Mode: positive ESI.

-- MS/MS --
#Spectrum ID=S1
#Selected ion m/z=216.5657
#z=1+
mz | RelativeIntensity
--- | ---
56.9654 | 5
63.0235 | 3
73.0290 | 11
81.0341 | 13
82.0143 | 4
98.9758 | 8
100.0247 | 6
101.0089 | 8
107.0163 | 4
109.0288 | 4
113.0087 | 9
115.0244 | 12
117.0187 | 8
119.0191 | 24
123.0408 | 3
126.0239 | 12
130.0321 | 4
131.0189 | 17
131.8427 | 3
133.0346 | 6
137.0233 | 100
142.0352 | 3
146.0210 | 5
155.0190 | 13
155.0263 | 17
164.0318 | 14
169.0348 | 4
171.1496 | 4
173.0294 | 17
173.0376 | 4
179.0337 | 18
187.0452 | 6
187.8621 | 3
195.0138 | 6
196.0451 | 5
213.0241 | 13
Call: No confident formula. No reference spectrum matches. RT = 5.7 min

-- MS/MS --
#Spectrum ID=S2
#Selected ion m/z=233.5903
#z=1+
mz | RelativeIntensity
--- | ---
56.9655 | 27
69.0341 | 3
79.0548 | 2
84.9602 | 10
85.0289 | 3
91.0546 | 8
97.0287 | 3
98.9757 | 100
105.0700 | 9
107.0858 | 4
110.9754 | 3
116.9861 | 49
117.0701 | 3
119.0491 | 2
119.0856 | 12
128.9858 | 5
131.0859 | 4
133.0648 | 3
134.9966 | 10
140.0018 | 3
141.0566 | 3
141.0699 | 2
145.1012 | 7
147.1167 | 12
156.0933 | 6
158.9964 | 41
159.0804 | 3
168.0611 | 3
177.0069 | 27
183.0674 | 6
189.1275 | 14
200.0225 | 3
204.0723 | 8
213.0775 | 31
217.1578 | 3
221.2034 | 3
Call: No confident formula. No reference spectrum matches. RT = 6.2 min

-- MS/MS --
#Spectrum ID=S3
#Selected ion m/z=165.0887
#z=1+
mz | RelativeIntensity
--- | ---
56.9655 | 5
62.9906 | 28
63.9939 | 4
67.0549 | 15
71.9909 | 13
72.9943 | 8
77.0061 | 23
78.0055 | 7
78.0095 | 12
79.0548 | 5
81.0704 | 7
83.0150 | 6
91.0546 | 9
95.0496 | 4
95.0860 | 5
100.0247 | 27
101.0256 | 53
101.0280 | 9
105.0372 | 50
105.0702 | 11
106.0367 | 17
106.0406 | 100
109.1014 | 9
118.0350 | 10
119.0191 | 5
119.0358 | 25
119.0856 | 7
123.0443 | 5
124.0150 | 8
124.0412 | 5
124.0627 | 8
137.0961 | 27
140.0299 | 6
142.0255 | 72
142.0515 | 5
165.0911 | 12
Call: Best ion formula, uncertain: C10H13O2+. Some main peaks are unassigned, so the spectrum may be mixed. RT = 7.1 min

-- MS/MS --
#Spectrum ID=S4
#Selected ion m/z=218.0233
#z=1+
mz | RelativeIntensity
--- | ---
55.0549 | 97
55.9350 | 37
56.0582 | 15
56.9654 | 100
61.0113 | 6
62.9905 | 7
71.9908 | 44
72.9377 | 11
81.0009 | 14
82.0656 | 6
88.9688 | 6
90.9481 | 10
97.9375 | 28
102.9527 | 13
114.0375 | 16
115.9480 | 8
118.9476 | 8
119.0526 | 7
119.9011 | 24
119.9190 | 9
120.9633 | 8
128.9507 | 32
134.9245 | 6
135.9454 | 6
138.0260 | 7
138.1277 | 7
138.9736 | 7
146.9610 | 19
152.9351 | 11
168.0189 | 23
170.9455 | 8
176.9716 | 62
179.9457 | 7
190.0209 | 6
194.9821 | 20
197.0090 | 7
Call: Low-mass fragments fit 82.0656 C5H8N+, 55.0549 C4H7+. No confident formula. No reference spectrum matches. RT = 7.9 min

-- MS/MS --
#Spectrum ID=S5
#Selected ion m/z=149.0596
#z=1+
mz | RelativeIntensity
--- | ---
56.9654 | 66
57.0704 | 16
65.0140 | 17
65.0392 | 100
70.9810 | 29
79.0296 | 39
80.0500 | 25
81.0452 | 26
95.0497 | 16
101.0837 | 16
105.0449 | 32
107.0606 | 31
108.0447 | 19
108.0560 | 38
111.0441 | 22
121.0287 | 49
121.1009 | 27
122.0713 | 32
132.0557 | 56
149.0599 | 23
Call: Best ion formula, uncertain: C9H9O2+. RT = 8.6 min

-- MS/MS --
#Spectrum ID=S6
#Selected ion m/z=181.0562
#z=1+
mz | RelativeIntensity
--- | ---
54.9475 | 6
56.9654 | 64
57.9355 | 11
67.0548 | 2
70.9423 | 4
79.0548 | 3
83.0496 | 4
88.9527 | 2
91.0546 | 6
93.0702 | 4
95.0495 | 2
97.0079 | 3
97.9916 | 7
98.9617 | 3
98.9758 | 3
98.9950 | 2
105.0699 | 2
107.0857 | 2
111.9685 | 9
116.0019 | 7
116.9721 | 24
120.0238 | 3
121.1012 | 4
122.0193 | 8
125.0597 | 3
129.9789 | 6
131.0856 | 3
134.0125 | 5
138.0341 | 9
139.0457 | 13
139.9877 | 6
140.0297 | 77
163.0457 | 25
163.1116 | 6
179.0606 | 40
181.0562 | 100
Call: Losses from the precursor: H2O to 163.0457, C2H2O to 139.0457. No confident formula. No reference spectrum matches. RT = 9.1 min

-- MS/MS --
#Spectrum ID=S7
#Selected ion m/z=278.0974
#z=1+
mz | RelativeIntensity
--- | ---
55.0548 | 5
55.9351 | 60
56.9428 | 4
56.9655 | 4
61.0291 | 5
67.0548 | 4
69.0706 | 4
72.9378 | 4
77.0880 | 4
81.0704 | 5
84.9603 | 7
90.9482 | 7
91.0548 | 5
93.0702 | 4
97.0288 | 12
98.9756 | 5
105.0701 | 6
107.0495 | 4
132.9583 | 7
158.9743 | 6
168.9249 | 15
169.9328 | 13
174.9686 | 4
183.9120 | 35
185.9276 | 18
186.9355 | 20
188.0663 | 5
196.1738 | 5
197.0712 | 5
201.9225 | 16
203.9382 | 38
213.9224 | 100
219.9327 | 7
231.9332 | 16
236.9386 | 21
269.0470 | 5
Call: Reads as iron adduct ion (FeC11H25NOCl+). RT = 9.2 min

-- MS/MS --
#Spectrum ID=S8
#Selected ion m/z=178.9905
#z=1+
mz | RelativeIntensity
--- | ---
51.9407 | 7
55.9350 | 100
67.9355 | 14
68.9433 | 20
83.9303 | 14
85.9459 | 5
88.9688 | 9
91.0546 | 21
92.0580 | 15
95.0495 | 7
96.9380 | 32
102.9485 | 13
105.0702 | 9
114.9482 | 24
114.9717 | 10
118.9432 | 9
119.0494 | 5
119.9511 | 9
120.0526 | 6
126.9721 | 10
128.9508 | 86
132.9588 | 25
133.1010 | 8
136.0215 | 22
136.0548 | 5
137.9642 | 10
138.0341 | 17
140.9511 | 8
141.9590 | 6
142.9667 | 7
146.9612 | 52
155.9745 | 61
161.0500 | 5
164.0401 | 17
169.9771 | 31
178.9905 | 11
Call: Reads as inorganic or metal-containing ion. RT = 10.2 min

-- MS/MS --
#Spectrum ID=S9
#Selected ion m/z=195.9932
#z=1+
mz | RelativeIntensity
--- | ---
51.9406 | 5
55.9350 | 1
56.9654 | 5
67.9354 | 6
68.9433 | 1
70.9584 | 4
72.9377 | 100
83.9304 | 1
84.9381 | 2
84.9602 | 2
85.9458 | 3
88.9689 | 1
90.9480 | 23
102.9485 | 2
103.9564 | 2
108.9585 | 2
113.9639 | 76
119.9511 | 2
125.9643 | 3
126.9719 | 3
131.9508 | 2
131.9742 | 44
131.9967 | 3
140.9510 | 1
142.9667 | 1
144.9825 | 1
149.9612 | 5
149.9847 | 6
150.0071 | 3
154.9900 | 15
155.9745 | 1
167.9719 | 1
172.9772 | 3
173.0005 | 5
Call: Reads as inorganic or metal-containing ion. RT = 10.3 min

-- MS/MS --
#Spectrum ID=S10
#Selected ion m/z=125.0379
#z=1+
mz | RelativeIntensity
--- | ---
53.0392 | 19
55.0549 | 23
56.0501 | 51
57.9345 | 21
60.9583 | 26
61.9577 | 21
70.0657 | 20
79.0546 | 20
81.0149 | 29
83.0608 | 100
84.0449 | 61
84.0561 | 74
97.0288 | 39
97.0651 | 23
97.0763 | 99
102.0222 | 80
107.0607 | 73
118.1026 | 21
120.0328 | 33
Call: No confident formula. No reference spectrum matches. RT = 10.4 min

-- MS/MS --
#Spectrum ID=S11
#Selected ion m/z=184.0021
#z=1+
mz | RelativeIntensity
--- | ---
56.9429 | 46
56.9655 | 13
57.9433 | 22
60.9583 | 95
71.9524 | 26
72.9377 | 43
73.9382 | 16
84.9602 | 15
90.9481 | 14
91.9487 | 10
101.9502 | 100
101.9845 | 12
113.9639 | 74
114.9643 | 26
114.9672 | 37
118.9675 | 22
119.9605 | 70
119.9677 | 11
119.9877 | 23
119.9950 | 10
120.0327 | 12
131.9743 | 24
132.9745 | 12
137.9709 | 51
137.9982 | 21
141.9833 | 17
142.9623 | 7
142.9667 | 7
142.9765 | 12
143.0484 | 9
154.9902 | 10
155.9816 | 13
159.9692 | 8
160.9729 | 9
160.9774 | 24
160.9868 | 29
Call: Reads as inorganic or metal-containing ion. RT = 10.7 min

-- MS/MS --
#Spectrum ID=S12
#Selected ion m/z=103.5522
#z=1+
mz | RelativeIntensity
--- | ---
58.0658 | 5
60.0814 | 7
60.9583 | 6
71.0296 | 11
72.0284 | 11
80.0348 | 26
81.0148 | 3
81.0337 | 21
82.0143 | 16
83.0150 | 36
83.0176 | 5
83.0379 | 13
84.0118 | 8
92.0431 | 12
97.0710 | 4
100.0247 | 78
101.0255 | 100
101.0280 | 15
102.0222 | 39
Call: No confident formula. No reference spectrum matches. RT = 11.0 min

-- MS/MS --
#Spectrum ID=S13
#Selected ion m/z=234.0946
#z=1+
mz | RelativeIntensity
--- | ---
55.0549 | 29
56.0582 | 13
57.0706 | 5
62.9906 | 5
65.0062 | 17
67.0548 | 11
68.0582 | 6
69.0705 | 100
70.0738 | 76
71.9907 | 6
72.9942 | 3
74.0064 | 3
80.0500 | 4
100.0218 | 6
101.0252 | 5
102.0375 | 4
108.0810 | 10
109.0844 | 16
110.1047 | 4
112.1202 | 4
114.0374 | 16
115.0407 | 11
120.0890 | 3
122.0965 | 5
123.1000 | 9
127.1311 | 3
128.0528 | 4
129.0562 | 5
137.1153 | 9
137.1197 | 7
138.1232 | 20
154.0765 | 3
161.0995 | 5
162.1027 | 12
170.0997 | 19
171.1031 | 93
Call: Low-mass fragments fit 162.1027 C9H12N3+, 122.0965 C8H12N+, 108.0810 C7H10N+, 69.0705 C5H9+, 67.0548 C5H7+, 57.0706 C4H9+, 55.0549 C4H7+. No confident formula. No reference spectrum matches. RT = 11.2 min

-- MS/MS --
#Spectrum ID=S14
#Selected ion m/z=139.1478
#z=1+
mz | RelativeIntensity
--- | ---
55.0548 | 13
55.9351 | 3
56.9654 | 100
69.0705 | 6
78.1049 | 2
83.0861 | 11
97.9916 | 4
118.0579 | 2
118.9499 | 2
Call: The ion is C10H19+. Some main peaks are unassigned, so the spectrum may be mixed. RT = 13.1 min

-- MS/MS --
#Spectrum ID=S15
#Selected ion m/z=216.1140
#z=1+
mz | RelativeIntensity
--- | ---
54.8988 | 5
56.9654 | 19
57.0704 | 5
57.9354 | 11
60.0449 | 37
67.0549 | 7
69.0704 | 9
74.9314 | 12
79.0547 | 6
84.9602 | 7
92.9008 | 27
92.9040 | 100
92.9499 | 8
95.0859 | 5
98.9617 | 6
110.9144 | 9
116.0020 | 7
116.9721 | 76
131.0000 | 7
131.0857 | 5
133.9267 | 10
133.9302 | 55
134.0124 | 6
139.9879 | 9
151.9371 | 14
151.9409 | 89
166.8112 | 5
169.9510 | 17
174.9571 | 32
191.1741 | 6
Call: Low-mass fragments fit 131.0857 C10H11+, 95.0859 C7H11+, 79.0547 C6H7+, 69.0704 C5H9+, 67.0549 C5H7+, 60.0449 C2H6NO+, 57.0704 C4H9+. No confident formula. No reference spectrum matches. RT = 13.2 min

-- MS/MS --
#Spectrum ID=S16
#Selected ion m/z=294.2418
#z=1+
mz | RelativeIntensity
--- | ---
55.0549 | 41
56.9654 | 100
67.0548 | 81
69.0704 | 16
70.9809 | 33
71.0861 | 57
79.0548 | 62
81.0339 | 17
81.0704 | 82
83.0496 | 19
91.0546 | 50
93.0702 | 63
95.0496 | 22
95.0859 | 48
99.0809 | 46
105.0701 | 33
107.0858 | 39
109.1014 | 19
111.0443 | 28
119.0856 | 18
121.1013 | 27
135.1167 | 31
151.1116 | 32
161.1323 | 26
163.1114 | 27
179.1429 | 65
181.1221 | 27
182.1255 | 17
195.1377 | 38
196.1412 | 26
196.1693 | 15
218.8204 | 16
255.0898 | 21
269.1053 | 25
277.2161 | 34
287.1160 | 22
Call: The ion is C18H32NO2+. RT = 13.4 min.
Fragment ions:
m/z 55.0549 C4H7+
m/z 67.0548 C5H7+
m/z 69.0704 C5H9+
m/z 71.0861 C5H11+
m/z 79.0548 C6H7+
m/z 81.0339 C5H5O+
m/z 81.0704 C6H9+
m/z 83.0496 C5H7O+
m/z 91.0546 C7H7+
m/z 93.0702 C7H9+
m/z 95.0496 C6H7O+
m/z 95.0859 C7H11+
m/z 99.0809 C6H11O+
m/z 105.0701 C8H9+
m/z 107.0858 C8H11+
m/z 109.1014 C8H13+
m/z 111.0443 C6H7O2+
m/z 119.0856 C9H11+
m/z 121.1013 C9H13+
m/z 135.1167 C10H15+
m/z 151.1116 C10H15O+
m/z 161.1323 C12H17+
m/z 163.1114 C11H15O+
m/z 179.1429 C12H19O+
m/z 181.1221 C11H17O2+
m/z 195.1377 C12H19O2+ (C6H13N lost)
m/z 196.1693 C12H22NO+ (C6H10O lost)
m/z 277.2161 C18H29O2+ (NH3 lost)

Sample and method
Organism: Arabidopsis thaliana
Instrument: Q Exactive
Preparation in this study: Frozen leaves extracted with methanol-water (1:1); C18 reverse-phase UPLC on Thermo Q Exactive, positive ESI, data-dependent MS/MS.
Sample metadata: method: C18 reverse phase, positive ESI, Q Exactive; material: leaves; treatment: wounding; genotype: sulfotransferase 2a mutant; extract: methanol-water (1:1); time: 0 h after wounding; setting: far-red enriched light
Title: Athaliana WT mutant 0-6h positive mode
Accession: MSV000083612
